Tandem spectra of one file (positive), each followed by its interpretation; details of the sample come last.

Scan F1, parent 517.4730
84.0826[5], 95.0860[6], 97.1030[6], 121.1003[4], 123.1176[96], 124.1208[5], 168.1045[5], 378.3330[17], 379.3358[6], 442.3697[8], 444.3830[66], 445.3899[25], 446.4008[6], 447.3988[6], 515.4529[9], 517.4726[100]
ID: Formula candidates: C33H61N2O2+ (score 0.60, explains 51%). Top candidate: [M+H]+ of C33H60N2O2. Under C33H61N2O2+: main product ions: 447.3988 C28H51N2O2+, 446.4008 C29H52NO2+, 444.3830 C29H50NO2+, 123.1176 C9H15+, 95.0860 C7H11+. RT 373 s.

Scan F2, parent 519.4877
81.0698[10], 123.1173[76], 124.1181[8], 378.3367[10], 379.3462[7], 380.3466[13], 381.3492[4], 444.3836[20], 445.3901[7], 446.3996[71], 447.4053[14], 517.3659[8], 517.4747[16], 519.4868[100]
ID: C33H63N2O2+; most likely C33H62N2O2 as [M+H]+. No structure assigned. Estimated probability 0.77. RT 390 s.
Fragment ions: 81.0698 C6H9+ | 123.1173 C9H15+ | 378.3367 C24H44NO2+ | 446.3996 C29H52NO2+ (loss of C4H11N) | 519.4868 precursor
Chance of each structure for C33H62N2O2 [M+H]+: CCCCCCCCCCCCCCCCCCCCC1CC(=O)N(C2CC(C)(C)NC(C)(C)C2)C1=O (in silico) (19%) | not listed (81%)

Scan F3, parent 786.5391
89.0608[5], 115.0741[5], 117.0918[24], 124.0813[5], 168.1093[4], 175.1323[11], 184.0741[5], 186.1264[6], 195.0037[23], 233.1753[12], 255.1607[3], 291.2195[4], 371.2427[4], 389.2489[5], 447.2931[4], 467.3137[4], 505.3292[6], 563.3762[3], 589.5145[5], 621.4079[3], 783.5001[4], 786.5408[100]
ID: Low-mass fragments fit 89.0608 C4H9O2+. RT 431 s.

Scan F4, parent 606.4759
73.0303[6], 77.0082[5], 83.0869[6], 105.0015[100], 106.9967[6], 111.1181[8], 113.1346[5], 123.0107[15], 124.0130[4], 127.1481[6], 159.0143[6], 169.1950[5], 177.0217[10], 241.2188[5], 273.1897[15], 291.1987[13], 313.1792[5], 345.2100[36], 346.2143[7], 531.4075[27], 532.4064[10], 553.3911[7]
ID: Low-mass fragments fit 127.1481 C9H19+, 111.1181 C8H15+, 83.0869 C6H11+. RT 453 s.

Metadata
Sample origin: Escherichia coli
Acquired on: impact HD
Sample: genotype: carries pCap05 vector with Akkermansia BGC; strain: BL21; extract: methanol-water (4:1)
Project: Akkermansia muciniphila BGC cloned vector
